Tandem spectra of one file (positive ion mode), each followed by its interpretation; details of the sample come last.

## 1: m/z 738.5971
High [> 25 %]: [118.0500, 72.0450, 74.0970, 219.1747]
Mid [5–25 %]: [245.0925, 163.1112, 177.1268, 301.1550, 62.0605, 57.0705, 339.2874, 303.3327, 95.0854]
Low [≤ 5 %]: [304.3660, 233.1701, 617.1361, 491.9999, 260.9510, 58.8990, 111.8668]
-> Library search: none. No formula scored well. By mass alone: 118.0500 C4H8NO3+, 95.0854 C7H11+, 74.0970 C4H12N+, 62.0605 C2H8NO+. Retention 445 s.

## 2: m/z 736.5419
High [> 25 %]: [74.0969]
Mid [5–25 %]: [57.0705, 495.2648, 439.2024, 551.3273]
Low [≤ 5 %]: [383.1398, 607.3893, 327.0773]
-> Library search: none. Ranked ion formulas (unconfirmed): C46H75NO4P+ (score 0.11, explains 86%). By mass alone: 74.0969 C4H12N+. Retention 462 s.

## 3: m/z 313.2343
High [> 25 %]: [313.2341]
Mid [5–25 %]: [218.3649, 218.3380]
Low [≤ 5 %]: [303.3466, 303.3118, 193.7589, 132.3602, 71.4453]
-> Ion formula C16H34NaO4+; adduct and structure open. Another ion of the same compound would help confirm this. Retention 464 s.

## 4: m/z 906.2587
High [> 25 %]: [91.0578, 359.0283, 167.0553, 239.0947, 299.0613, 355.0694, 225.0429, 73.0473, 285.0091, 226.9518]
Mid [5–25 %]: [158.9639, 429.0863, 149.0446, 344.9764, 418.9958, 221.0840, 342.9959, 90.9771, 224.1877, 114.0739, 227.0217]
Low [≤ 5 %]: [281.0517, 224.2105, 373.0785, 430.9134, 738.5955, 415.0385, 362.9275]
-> Reads as siloxane background ion. Retention 462 s.

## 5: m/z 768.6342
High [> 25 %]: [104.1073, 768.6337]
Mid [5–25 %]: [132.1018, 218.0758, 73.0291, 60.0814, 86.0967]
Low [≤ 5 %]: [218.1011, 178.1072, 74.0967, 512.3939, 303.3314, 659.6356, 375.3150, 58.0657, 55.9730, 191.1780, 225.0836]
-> Tentative composition C45H86NO8+. Retention 440 s.
Assigned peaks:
  m/z 768.6337 C45H86NO8+ precursor
  m/z 178.1072 C7H16NO4+
  m/z 132.1018 C6H14NO2+
  m/z 104.1073 C5H14NO+
  m/z 86.0967 C5H12N+
  m/z 73.0291 C3H5O2+
  m/z 60.0814 C3H10N+

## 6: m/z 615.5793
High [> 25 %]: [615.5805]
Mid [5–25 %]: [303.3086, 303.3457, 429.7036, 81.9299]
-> Ion formula C38H76N2NaO2+; adduct and structure open. Another ion of the same compound would help confirm this. Retention 474 s.

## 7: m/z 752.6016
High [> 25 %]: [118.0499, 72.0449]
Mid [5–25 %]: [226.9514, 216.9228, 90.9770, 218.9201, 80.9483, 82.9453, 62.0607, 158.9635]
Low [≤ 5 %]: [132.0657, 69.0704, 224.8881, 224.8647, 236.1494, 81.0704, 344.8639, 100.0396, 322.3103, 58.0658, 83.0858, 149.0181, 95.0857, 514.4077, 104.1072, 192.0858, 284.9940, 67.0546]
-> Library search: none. Ranked ion formulas (unconfirmed): C44H82NO8+ (score 0.21, explains 40%). By mass alone: 118.0499 C4H8NO3+, 72.0449 C3H6NO+. Retention 483 s.

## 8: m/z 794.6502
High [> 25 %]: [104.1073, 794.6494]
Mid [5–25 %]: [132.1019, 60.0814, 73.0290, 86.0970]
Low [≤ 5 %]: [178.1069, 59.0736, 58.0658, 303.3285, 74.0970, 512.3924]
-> Tentative composition C47H88NO8+. Retention 463 s.
Assigned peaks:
  m/z 794.6494 C47H88NO8+ precursor
  m/z 178.1069 C7H16NO4+
  m/z 132.1019 C6H14NO2+
  m/z 104.1073 C5H14NO+
  m/z 86.0970 C5H12N+
  m/z 73.0290 C3H5O2+
  m/z 60.0814 C3H10N+

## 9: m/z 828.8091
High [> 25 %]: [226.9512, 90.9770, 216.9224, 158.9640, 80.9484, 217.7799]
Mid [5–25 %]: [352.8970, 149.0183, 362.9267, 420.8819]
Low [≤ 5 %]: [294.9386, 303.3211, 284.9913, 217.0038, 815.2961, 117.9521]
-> Likely salt cluster ion: C11H11O22ClNa13+. Retention 482 s.

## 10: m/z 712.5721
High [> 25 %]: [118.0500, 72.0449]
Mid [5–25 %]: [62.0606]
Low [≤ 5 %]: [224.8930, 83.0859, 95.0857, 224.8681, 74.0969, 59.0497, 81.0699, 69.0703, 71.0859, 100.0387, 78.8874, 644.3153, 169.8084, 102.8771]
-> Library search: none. Ranked ion formulas (unconfirmed): C41H78NO8+ (score 0.83, explains 62%). The first would be C41H77NO8 as [M+H]+. If C41H78NO8+: assigned ions: 118.0500 C4H8NO3+, 83.0859 C6H11+, 72.0449 C3H6NO+, 62.0606 C2H8NO+. Retention 481 s.

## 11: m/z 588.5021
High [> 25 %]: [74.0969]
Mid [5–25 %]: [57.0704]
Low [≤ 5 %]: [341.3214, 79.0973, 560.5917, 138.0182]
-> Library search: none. Ranked ion formulas (unconfirmed): C34H70NO4S+ (score 0.09, explains 74%). By mass alone: 74.0969 C4H12N+, 57.0704 C4H9+. Retention 447 s.

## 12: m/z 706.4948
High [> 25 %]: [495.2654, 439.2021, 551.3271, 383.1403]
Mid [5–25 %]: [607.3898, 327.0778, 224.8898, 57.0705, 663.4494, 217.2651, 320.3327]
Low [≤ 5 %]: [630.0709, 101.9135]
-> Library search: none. Ranked ion formulas (unconfirmed): C44H69NO4P+ (score 0.21, explains 68%). Retention 462 s.

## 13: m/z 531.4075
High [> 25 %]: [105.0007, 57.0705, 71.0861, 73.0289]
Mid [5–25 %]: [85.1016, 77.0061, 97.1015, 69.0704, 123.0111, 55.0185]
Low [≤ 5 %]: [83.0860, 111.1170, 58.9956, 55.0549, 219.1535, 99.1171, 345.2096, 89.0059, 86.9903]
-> [M+H]+ of C30H58O5S; probably CCCCCCCCCCCCOC(=O)CCSCCC(=O)OCCCCCCC(O)CCCCC or a near isomer. Likely class: Carboxylic acids and derivatives. Retention 449 s.
Ranked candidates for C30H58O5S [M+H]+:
  0.30 Didodecyl 3,3'-sulphinylbispropionate, CCCCCCCCCCCCOC(=O)CC[S+]([O-])CCC(=O)OCCCCCCCCCCCC
  0.05 CCCCCCCCCCCCOC(=O)CCSCCC(=O)OCCCCCCC(O)CCCCC
  0.04 CCCCCCCCCCCCOC(=O)CCSCC(O)C(=O)OCCCCCCCCCCCC
  0.03 CC(C)CCCCCCCCCOC(=O)CC[S+]([O-])CCC(=O)OCCCCCCCCCC(C)C (in silico)
  0.03 CCCCCCCCCCCCOC(=O)CCSCCC(=O)OCCCCCCCCCCCCO (in silico)
  0.55 other
Assigned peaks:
  m/z 123.0111 C3H7O3S+
  m/z 105.0007 C3H5O2S+
  m/z 97.1015 C7H13+
  m/z 85.1016 C6H13+
  m/z 77.0061 C2H5OS+
  m/z 73.0289 C3H5O2+
  m/z 71.0861 C5H11+
  m/z 69.0704 C5H9+
  m/z 57.0705 C4H9+
  m/z 55.0185 C3H3O+

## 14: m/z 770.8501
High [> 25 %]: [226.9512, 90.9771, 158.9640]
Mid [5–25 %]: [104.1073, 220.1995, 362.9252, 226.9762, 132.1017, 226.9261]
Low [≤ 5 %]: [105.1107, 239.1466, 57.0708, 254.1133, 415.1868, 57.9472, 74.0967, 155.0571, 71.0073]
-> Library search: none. No formula scored well. By mass alone: 132.1017 C6H14NO2+, 104.1073 C5H14NO+. Often a marker: 104.1073 (choline); isomers are possible. Retention 453 s.

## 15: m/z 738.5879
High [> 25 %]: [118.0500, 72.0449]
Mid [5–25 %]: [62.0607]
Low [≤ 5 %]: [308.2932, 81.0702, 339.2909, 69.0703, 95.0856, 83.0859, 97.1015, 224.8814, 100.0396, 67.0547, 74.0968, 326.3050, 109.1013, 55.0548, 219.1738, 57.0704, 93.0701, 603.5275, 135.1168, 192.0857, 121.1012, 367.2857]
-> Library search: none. Ranked ion formulas (unconfirmed): C43H80NO8+ (score 0.73, explains 82%). The first would be C43H79NO8 as [M+H]+. If C43H80NO8+: peaks explained: 118.0500 C4H8NO3+, 72.0449 C3H6NO+, 62.0607 C2H8NO+. Retention 482 s.

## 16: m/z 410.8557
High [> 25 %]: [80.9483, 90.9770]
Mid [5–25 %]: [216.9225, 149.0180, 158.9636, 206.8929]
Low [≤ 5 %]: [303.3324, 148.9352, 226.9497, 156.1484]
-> Reads as inorganic or metal-containing ion. Retention 483 s.

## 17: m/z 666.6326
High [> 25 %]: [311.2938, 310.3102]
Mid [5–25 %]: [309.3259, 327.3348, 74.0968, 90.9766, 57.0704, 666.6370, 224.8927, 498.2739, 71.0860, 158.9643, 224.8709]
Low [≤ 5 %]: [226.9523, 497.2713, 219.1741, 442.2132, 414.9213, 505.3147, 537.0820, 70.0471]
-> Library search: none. No formula scored well. By mass alone: 74.0968 C4H12N+, 71.0860 C5H11+. Retention 461 s.

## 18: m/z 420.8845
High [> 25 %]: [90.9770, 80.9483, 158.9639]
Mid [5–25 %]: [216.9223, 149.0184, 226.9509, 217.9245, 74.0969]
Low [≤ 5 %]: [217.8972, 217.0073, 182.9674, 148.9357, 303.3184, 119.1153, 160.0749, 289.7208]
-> Reads as inorganic or metal-containing ion. Retention 481 s.

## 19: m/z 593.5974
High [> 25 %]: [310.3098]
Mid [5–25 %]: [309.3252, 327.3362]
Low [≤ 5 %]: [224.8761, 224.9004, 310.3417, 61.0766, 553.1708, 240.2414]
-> [M+H]+ of C38H76N2O2; probably CCCCCCCCCCCCCCCCCC(=O)NCCNC(=O)CCCCCCCCCCCCCCCCC or a near isomer. Likely class: Fatty Acyls. Retention 477 s.
Ranked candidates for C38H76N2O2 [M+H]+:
  0.74 CCCCCCCCCCCCCCCCCC(=O)NCCNC(=O)CCCCCCCCCCCCCCCCC
  0.26 other
Assigned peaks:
  m/z 327.3362 C20H43N2O+
  m/z 310.3098 C20H40NO+

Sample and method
Organism or sample type: Escherichia coli
Instrument: Q Exactive HF
Preparation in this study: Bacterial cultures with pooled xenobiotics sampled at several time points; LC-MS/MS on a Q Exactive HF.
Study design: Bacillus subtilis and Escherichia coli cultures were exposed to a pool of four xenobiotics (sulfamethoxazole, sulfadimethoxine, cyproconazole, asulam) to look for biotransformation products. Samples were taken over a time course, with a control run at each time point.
Sample: time: time point 0; method: Q Exactive HF
Study: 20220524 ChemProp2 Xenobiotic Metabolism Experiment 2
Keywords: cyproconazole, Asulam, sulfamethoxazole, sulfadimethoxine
